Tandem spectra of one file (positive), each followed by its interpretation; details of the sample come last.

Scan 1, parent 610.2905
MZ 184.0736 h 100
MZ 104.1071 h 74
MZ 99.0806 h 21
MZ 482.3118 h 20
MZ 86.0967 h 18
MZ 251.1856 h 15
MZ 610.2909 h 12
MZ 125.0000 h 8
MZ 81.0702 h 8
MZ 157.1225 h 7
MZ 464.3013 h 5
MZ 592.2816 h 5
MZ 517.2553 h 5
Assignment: Formula candidates: C27H50NO10P2+, score 0.70; C32H46NNaO7P+, score 0.14. If right, neutral C27H49NO10P2, [M+H]+. If C27H50NO10P2+: main product ions: 592.2816 C27H48NO9P2+, 482.3118 C26H44NO7+, 464.3013 C26H42NO6+, 251.1856 C12H27O5+, 184.0736 C5H15NO4P+, 157.1225 C9H17O2+, 125.0000 C2H6O4P+, 104.1071 C5H14NO+, 99.0806 C6H11O+, 86.0967 C5H12N+, 81.0702 C6H9+. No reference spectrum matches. Retention 463 s.

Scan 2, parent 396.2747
MZ 361.2014 h 100
MZ 379.1745 h 71
MZ 131.0857 h 64 assignment C10H11+
MZ 145.1013 h 54 assignment C11H13+
MZ 91.0543 h 53 assignment C7H7+
MZ 93.0700 h 52 assignment C7H9+
MZ 329.1753 h 51
MZ 117.0700 h 51 assignment C9H9+
MZ 119.0857 h 49 assignment C9H11+
MZ 361.1636 h 49
MZ 81.0701 h 45 assignment C6H9+
MZ 171.1169 h 45 assignment C13H15+
MZ 169.1012 h 44 assignment C13H13+
MZ 143.0857 h 44 assignment C11H11+
Assignment: C22H38NO5+; most likely C22H34O5 as [M+NH4]+. No structure assigned. Retention 497 s.

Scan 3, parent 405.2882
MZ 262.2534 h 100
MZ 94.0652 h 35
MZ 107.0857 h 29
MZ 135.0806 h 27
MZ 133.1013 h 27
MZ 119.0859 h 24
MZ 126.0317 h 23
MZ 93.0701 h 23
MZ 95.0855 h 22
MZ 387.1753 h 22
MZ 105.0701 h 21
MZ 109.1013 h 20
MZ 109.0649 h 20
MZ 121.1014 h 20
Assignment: Fragments with one fitting formula: 135.0806 C9H11O+, 133.1013 C10H13+, 121.1014 C9H13+, 119.0859 C9H11+, 109.1013 C8H13+, 109.0649 C7H9O+, 107.0857 C8H11+, 105.0701 C8H9+, 95.0855 C7H11+, 94.0652 C6H8N+, 93.0701 C7H9+. Formula: undetermined. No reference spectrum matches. Retention 488 s.

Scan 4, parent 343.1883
MZ 343.1887 h 100 assignment precursor
MZ 243.0992 h 61 assignment C8H20O6P+
MZ 308.1941 h 61
MZ 93.0701 h 56 assignment C7H9+
MZ 143.0106 h 54 assignment C2H8O5P+
MZ 297.1491 h 51
MZ 149.0964 h 49 assignment C10H13O+
MZ 98.9843 h 48 assignment H4O4P+
MZ 325.1457 h 43
MZ 107.0857 h 41 assignment C8H11+
MZ 135.0806 h 41 assignment C9H11O+
MZ 119.0859 h 41 assignment C9H11+
MZ 205.1219 h 40 assignment C13H17O2+
MZ 187.1123 h 40 assignment C13H15O+
Assignment: C14H32O7P+; most likely C14H31O7P as [M+H]+. No structure assigned. This scan alone may not settle the call. Retention 485 s.
Structure candidates for C14H31O7P [M+H]+, most likely first: 0.13 bis(2-butoxyethyl) 2-hydroxyethyl phosphate, CCCCOCCOP(=O)(OCCO)OCCOCCCC | 0.87 none of these

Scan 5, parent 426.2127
MZ 169.1226 h 100 assignment C10H17O2+
MZ 101.0599 h 94 assignment C5H9O2+
MZ 117.0548 h 33 assignment C5H9O3+
MZ 391.1744 h 21
MZ 377.1595 h 18 assignment C20H25O7+
MZ 331.1538 h 16 assignment C19H23O5+
MZ 197.1537 h 16 assignment C12H21O2+
MZ 409.1836 h 16
MZ 359.1487 h 14 assignment C20H23O6+
MZ 345.1706 h 12 assignment C20H25O5+
MZ 359.1863 h 11
MZ 363.1805 h 11 assignment C20H27O6+
MZ 391.2138 h 10
MZ 299.1277 h 10 assignment C18H19O4+
Assignment: C21H32NO8+; most likely C21H28O8 as [M+NH4]+. No structure assigned. Retention 477 s.

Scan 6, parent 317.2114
MZ 253.1070 h 100
MZ 119.0857 h 90 assignment C9H11+
MZ 145.1014 h 90 assignment C11H13+
MZ 205.1225 h 89 assignment C13H17O2+
MZ 299.2010 h 78 assignment C20H27O2+
MZ 105.0700 h 75 assignment C8H9+
MZ 225.1111 h 70
MZ 179.0707 h 68 assignment C10H11O3+
MZ 169.1014 h 67 assignment C13H13+
MZ 91.0543 h 66 assignment C7H7+
MZ 187.1120 h 59 assignment C13H15O+
MZ 93.0700 h 59 assignment C7H9+
MZ 131.0856 h 56 assignment C10H11+
MZ 161.0963 h 53 assignment C11H13O+
Assignment: C20H29O3+; most likely C20H28O3 as [M+H]+. No structure assigned. Retention 481 s.

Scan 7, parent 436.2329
MZ 401.1977 h 100
MZ 155.0705 h 92 assignment C8H11O3+
MZ 419.2131 h 76
MZ 341.1750 h 50 assignment C21H25O4+
MZ 387.1839 h 49
MZ 137.0598 h 48 assignment C8H9O2+
MZ 383.1838 h 46
MZ 373.2046 h 43
MZ 355.1911 h 43 assignment C22H27O4+
MZ 323.1646 h 38 assignment C21H23O3+
MZ 369.1704 h 38 assignment C22H25O5+
MZ 81.0701 h 37 assignment C6H9+
MZ 109.0650 h 36 assignment C7H9O+
MZ 359.1877 h 32
Assignment: C23H34NO7+; most likely C23H30O7 as [M+NH4]+. No structure assigned. Retention 475 s.

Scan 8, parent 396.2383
MZ 379.1747 h 100
MZ 361.1640 h 96
MZ 333.1702 h 96 assignment C19H25O5+
MZ 361.2023 h 80 assignment C21H29O5+
MZ 347.1491 h 75
MZ 301.1438 h 64 assignment C18H21O4+
MZ 287.1644 h 58 assignment C18H23O3+
MZ 329.1752 h 55 assignment C20H25O4+
MZ 319.1543 h 54 assignment C18H23O5+
MZ 379.2133 h 53
MZ 347.1865 h 47 assignment C20H27O5+
MZ 315.1592 h 47 assignment C19H23O4+
MZ 329.1385 h 45
MZ 343.1910 h 45 assignment C21H27O4+
Assignment: C21H34NO6+; most likely C21H30O6 as [M+NH4]+. No structure assigned. Retention 488 s.

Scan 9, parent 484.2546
MZ 449.2225 h 100
MZ 431.2054 h 44
MZ 417.1960 h 43
MZ 371.1869 h 42 assignment C22H27O5+
MZ 107.0857 h 42 assignment C8H11+
MZ 389.2016 h 39
MZ 145.1012 h 38 assignment C11H13+
MZ 119.0858 h 35 assignment C9H11+
MZ 435.2122 h 35
MZ 399.1787 h 34
MZ 135.0807 h 33 assignment C9H11O+
MZ 109.0647 h 33 assignment C7H9O+
MZ 95.0856 h 33 assignment C7H11+
MZ 109.1011 h 33 assignment C8H13+
Assignment: C24H38NO9+; most likely C24H34O9 as [M+NH4]+. No structure assigned. Retention 482 s.

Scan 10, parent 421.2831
MZ 262.2533 h 100 assignment C18H32N+
MZ 94.0653 h 30 assignment C6H8N+
MZ 119.0856 h 17 assignment C9H11+
MZ 107.0856 h 15 assignment C8H11+
MZ 95.0857 h 14 assignment C7H11+
MZ 93.0699 h 13 assignment C7H9+
MZ 133.1012 h 13 assignment C10H13+
MZ 280.2635 h 12 assignment C18H34NO+
MZ 81.0703 h 12 assignment C6H9+
MZ 121.1012 h 11 assignment C9H13+
MZ 109.0648 h 10 assignment C7H9O+
MZ 95.0493 h 10 assignment C6H7O+
MZ 105.0702 h 10 assignment C8H9+
MZ 403.2154 h 10
Assignment: Ion formula probably C20H42N2O5P+. This scan alone may not settle the call. Retention 490 s.

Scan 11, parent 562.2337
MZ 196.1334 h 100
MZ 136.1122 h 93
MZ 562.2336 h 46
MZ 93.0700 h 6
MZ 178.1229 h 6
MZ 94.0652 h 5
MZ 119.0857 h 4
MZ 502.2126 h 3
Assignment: Fragments with one fitting formula: 136.1122 C9H14N+, 93.0700 C7H9+. Formula candidates: C21H40NO16+, score 0.47; C34H32N3O5+, score 0.08. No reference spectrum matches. Retention 465 s.

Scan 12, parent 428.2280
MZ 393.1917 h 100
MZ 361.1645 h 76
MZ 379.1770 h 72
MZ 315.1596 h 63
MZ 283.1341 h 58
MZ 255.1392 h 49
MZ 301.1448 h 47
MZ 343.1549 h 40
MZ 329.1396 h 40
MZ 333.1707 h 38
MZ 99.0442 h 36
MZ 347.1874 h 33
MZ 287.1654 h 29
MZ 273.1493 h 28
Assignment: Losses from the precursor: H2O + NH3 to 393.1917. Fragments with one fitting formula: 99.0442 C5H7O2+. Formula: undetermined. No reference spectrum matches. Retention 494 s.

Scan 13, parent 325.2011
MZ 233.1174 h 100
MZ 265.1437 h 83 assignment C15H21O4+
MZ 205.1225 h 80 assignment C13H17O2+
MZ 149.0963 h 78 assignment C10H13O+
MZ 217.1591 h 68 assignment C15H21O+
MZ 107.0857 h 60 assignment C8H11+
MZ 179.1068 h 53 assignment C11H15O2+
MZ 187.1119 h 53
MZ 289.1795 h 48 assignment C18H25O3+
MZ 159.1170 h 46 assignment C12H15+
MZ 245.1540 h 45 assignment C16H21O2+
MZ 121.1013 h 42 assignment C9H13+
MZ 235.1695 h 41 assignment C15H23O2+
MZ 261.1852 h 41 assignment C17H25O2+
Assignment: C18H29O5+; most likely C18H28O5 as [M+H]+. No structure assigned. Retention 470 s.

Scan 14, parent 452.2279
MZ 417.1870 h 100
MZ 435.2029 h 65 assignment C23H31O8+
MZ 403.1745 h 56 assignment C22H27O7+
MZ 357.1701 h 46 assignment C21H25O5+
MZ 385.1642 h 44 assignment C22H25O6+
MZ 399.1746 h 43
MZ 371.1857 h 40 assignment C22H27O5+
MZ 389.1965 h 38 assignment C22H29O6+
MZ 339.1598 h 34 assignment C21H23O4+
MZ 311.1647 h 29 assignment C20H23O3+
MZ 107.0858 h 27 assignment C8H11+
MZ 375.1819 h 27
MZ 297.1488 h 27
MZ 132.1021 h 26
Assignment: The ion is C23H34NO8+. Retention 472 s.

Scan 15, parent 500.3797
MZ 117.0548 h 100 assignment C5H9O3+
MZ 117.0912 h 80 assignment C6H13O2+
MZ 141.0911 h 48 assignment C8H13O2+
MZ 175.1333 h 38 assignment C9H19O3+
MZ 115.0755 h 17 assignment C6H11O2+
MZ 129.0913 h 16 assignment C7H13O2+
MZ 233.1750 h 16 assignment C12H25O4+
MZ 433.1877 h 15
MZ 161.0811 h 14 assignment C7H13O4+
MZ 465.2200 h 10
MZ 99.0444 h 10 assignment C5H7O2+
MZ 107.0857 h 10 assignment C8H11+
MZ 89.0599 h 9 assignment C4H9O2+
MZ 173.0964 h 9 assignment C12H13O+
Assignment: [M+NH4]+ of C24H50O9; probably PPG (8), CC(O)COC(C)COC(C)COC(C)COC(C)COC(C)COC(C)COC(C)CO or a near isomer. Retention 461 s.
Structure candidates for C24H50O9 [M+NH4]+, most likely first: 0.30 PPG (8), CC(O)COC(C)COC(C)COC(C)COC(C)COC(C)COC(C)COC(C)CO | 0.70 none of these

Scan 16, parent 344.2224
MZ 344.2234 h 100 assignment precursor
MZ 185.0964 h 74 assignment C13H13O+
MZ 295.1548 h 32
MZ 157.1013 h 31 assignment C12H13+
MZ 309.1709 h 30
MZ 161.0964 h 26 assignment C11H13O+
MZ 277.1444 h 26
MZ 133.1014 h 24 assignment C10H13+
MZ 135.0806 h 24 assignment C9H11O+
MZ 327.1448 h 24
MZ 107.0857 h 23 assignment C8H11+
MZ 175.1122 h 23 assignment C12H15O+
MZ 119.0857 h 22 assignment C9H11+
MZ 81.0702 h 22 assignment C6H9+
Assignment: Ion formula probably C21H30NO3+. This scan alone may not settle the call. Retention 485 s.

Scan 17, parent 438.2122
MZ 403.1743 h 100
MZ 421.1810 h 98
MZ 403.2134 h 72
MZ 389.1554 h 66
MZ 357.1692 h 59 assignment C21H25O5+
MZ 385.2020 h 53
MZ 375.1789 h 53
MZ 343.1541 h 52 assignment C20H23O5+
MZ 371.1486 h 49 assignment C21H23O6+
MZ 357.2072 h 44
MZ 325.1433 h 42 assignment C20H21O4+
MZ 297.1490 h 41 assignment C19H21O3+
MZ 361.1650 h 40 assignment C20H25O6+
MZ 385.1631 h 40
Assignment: C22H32NO8+; most likely C22H28O8 as [M+NH4]+. No structure assigned. Retention 470 s.

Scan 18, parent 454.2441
MZ 419.2093 h 100
MZ 387.1807 h 73 assignment C22H27O6+
MZ 359.1859 h 72 assignment C21H27O5+
MZ 405.1976 h 59
MZ 373.2020 h 56 assignment C22H29O5+
MZ 401.1925 h 54
MZ 341.1754 h 53 assignment C21H25O4+
MZ 437.2296 h 43
MZ 107.0857 h 40 assignment C8H11+
MZ 369.1698 h 39 assignment C22H25O5+
MZ 109.0650 h 39 assignment C7H9O+
MZ 299.1643 h 38
MZ 391.2163 h 38
MZ 327.1597 h 38 assignment C20H23O4+
Assignment: C23H36NO8+; most likely C23H32O8 as [M+NH4]+. No structure assigned. Retention 480 s.

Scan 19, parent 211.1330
MZ 193.1589 h 100
MZ 151.1120 h 35 assignment C10H15O+
MZ 133.1013 h 33 assignment C10H13+
MZ 211.1316 h 28 assignment precursor
MZ 179.1069 h 27 assignment C11H15O2+
MZ 151.1484 h 19
MZ 119.0857 h 18 assignment C9H11+
MZ 123.1170 h 16 assignment C9H15+
MZ 109.1014 h 15 assignment C8H13+
MZ 161.0963 h 14 assignment C11H13O+
MZ 91.0543 h 14 assignment C7H7+
MZ 95.0856 h 13 assignment C7H11+
MZ 97.0650 h 12 assignment C6H9O+
MZ 137.0962 h 12 assignment C9H13O+
Assignment: The ion is C12H19O3+. Retention 474 s.
Structure candidates for C12H18O3 [M+H]+, most likely first: 0.06 CC=CCC1C(=O)CCC1CC(=O)OC | 0.04 Jasmonic acid, CCC=CCC1C(=O)CCC1CC(=O)O | 0.90 none of these

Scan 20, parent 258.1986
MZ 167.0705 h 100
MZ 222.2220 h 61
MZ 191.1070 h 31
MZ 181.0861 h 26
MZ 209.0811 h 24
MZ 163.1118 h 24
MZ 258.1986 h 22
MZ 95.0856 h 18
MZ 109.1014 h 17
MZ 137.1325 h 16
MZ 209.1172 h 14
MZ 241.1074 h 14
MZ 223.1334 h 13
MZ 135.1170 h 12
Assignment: Losses from the precursor: HCl to 222.2220. Fragments with one fitting formula: 137.1325 C10H17+, 135.1170 C10H15+, 109.1014 C8H13+, 95.0856 C7H11+. Formula: undetermined. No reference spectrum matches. Retention 492 s.

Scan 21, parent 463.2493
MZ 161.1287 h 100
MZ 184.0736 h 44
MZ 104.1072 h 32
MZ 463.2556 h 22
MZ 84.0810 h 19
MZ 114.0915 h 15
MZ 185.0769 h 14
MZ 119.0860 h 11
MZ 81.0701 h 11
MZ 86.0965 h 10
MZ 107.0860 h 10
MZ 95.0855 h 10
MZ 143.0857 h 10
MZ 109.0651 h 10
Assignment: Fragments with one fitting formula: 161.1287 C7H17N2O2+, 143.0857 C11H11+, 119.0860 C9H11+, 114.0915 C6H12NO+, 109.0651 C7H9O+, 107.0860 C8H11+, 104.1072 C5H14NO+, 95.0855 C7H11+, 86.0965 C5H12N+, 84.0810 C5H10N+, 81.0701 C6H9+. Possible markers: 104.1072 (choline), 84.0810 (lysine or pipecolate immonium). Formula: undetermined. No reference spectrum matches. Retention 474 s.

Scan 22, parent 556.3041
MZ 184.0736 h 100 assignment C5H15NO4P+
MZ 104.1071 h 90 assignment C5H14NO+
MZ 86.0966 h 22 assignment C5H12N+
MZ 556.3041 h 15 assignment precursor
MZ 125.0000 h 8 assignment C2H6O4P+
MZ 538.2931 h 5 assignment C28H45NO7P+
Assignment: C28H47NO8P+; most likely C28H46NO8P as [M+H]+. No structure assigned. Retention 493 s.

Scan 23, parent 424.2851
MZ 424.2851 h 100 assignment precursor
MZ 158.0967 h 19 assignment C11H12N+
MZ 212.1435 h 17 assignment C15H18N+
MZ 392.2589 h 17 assignment C26H34NO2+
MZ 214.1593 h 12 assignment C15H20N+
MZ 105.0700 h 7 assignment C8H9+
MZ 389.1980 h 7
MZ 224.1436 h 6 assignment C16H18N+
MZ 160.1122 h 6 assignment C11H14N+
MZ 198.1275 h 5 assignment C14H16N+
MZ 119.0856 h 5 assignment C9H11+
MZ 172.1120 h 5 assignment C12H14N+
MZ 407.2142 h 4
MZ 211.1362 h 4 assignment C15H17N+•
Assignment: Ion formula probably C27H38NO3+. Retention 485 s.

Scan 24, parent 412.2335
MZ 377.1975 h 100
MZ 345.1700 h 77 assignment C20H25O5+
MZ 303.1595 h 47 assignment C18H23O4+
MZ 363.1809 h 35 assignment C20H27O6+
MZ 117.0548 h 32 assignment C5H9O3+
MZ 317.1753 h 27 assignment C19H25O4+
MZ 299.1641 h 27 assignment C19H23O3+
MZ 395.2077 h 26 assignment C21H31O7+
MZ 359.1858 h 25 assignment C21H27O5+
MZ 327.1592 h 22 assignment C20H23O4+
MZ 317.1383 h 21 assignment C18H21O5+
MZ 173.1174 h 21 assignment C9H17O3+
MZ 331.1906 h 20 assignment C20H27O4+
MZ 363.1427 h 19
Assignment: C21H34NO7+; most likely C21H30O7 as [M+NH4]+. No structure assigned. Retention 491 s.

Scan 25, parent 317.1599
MZ 243.1227 h 100 assignment C12H19O5+
MZ 141.0547 h 98 assignment C7H9O3+
MZ 187.0603 h 82 assignment C8H11O5+
MZ 159.0655 h 33 assignment C7H11O4+
MZ 257.1375 h 31
MZ 97.0650 h 27 assignment C6H9O+
MZ 197.1171 h 23 assignment C11H17O3+
MZ 285.1323 h 17
MZ 239.1258 h 16
MZ 179.1068 h 13 assignment C11H15O2+
MZ 299.1639 h 12
MZ 123.0442 h 11 assignment C7H7O2+
MZ 155.1067 h 11 assignment C9H15O2+
MZ 137.0599 h 10 assignment C8H9O2+
Assignment: C15H25O7+; most likely C15H24O7 as [M+H]+. No structure assigned. Retention 458 s.

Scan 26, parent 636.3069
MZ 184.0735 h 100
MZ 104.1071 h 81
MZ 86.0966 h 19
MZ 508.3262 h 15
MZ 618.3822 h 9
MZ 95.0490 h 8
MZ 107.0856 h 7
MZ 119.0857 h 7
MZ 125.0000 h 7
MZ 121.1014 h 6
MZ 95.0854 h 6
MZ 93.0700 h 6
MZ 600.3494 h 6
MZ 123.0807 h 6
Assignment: Fragments with one fitting formula: 123.0807 C8H11O+, 121.1014 C9H13+, 119.0857 C9H11+, 107.0856 C8H11+, 104.1071 C5H14NO+, 95.0854 C7H11+, 95.0490 C6H7O+, 93.0700 C7H9+, 86.0966 C5H12N+. Possible markers: 104.1071 (choline). Formula candidates: C29H52NO10P2+, score 0.15. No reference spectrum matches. Retention 496 s.

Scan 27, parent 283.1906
MZ 147.1170 h 100 assignment C11H15+
MZ 223.1696 h 76 assignment C14H23O2+
MZ 121.1014 h 73 assignment C9H13+
MZ 205.1590 h 52 assignment C14H21O+
MZ 145.1015 h 28 assignment C11H13+
MZ 219.1382 h 23 assignment C14H19O2+
MZ 105.0700 h 20 assignment C8H9+
MZ 85.0650 h 19 assignment C5H9O+
MZ 119.0857 h 15 assignment C9H11+
MZ 173.1328 h 14 assignment C13H17+
MZ 187.1483 h 14 assignment C14H19+
MZ 107.0857 h 14 assignment C8H11+
MZ 167.1070 h 14 assignment C10H15O2+
MZ 135.1170 h 14 assignment C10H15+
Assignment: C16H27O4+; most likely C16H26O4 as [M+H]+. No structure assigned. Retention 494 s.

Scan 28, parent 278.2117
MZ 278.2118 h 100 assignment precursor
MZ 236.2012 h 30 assignment C15H26NO+
MZ 261.1488 h 22
MZ 219.1746 h 17 assignment C15H23O+
MZ 201.1640 h 13 assignment C15H21+
MZ 159.0807 h 12
MZ 243.1383 h 11
MZ 161.1327 h 11 assignment C12H17+
MZ 205.0861 h 8
MZ 151.1119 h 7 assignment C10H15O+
MZ 135.1170 h 7 assignment C10H15+
MZ 133.1013 h 7 assignment C10H13+
MZ 83.0494 h 5 assignment C5H7O+
MZ 145.1014 h 5 assignment C11H13+
Assignment: C17H28NO2+; most likely C17H27NO2 as [M+H]+. No structure assigned. Retention 475 s.

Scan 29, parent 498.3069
MZ 176.0920 h 100 assignment C7H14NO4+
MZ 86.0602 h 22 assignment C4H8NO+
MZ 158.0815 h 13 assignment C7H12NO3+
MZ 98.0602 h 8 assignment C5H8NO+
MZ 110.0602 h 7 assignment C6H8NO+
MZ 140.0707 h 5 assignment C7H10NO2+
MZ 498.3031 h 4 assignment precursor
MZ 85.0285 h 3
Assignment: Ion formula probably C26H44NO8+. Retention 483 s.

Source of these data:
Source given for the study: Ocean Environmental Samples
MS platform: Q Exactive
Method: Q Exactive
Project: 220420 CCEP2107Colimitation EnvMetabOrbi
